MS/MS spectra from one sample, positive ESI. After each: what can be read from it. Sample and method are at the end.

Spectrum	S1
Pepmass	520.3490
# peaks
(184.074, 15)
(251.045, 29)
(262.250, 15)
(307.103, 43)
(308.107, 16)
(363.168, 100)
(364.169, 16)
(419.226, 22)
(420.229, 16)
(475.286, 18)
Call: Neutral losses: C2H7N to 475.286. RT 804 s.

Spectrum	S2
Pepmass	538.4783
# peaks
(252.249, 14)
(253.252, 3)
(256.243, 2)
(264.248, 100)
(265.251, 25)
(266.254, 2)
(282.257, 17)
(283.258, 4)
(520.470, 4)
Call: Best ion formula, uncertain: C33H64NO4+. Much of the strong signal is not assigned to this ion. RT 817 s.

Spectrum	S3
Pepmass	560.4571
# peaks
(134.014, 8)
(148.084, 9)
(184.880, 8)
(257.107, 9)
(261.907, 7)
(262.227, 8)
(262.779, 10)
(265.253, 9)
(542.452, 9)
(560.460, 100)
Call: Best ion formula, uncertain: C33H63NNaO4+. This ion alone may not settle the call. RT 818 s.

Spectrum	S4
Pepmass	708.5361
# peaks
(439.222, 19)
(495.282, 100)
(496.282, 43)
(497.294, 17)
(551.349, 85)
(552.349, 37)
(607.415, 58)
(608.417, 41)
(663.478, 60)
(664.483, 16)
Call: Formula candidates: C41H74NO8+ (94% of fragment height); C48H70NO3+ (87% of fragment height). Neutral losses: C2H7N to 663.478. RT 881 s.

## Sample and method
Species: Homo sapiens
Mass spectrometer: maXis
Preparation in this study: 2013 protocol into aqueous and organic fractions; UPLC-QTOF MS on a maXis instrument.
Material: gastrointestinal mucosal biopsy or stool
Method: aqueous extract, maXis
Dataset: Human dataset
Tags: Human, Gastrointestinal tract
MassIVE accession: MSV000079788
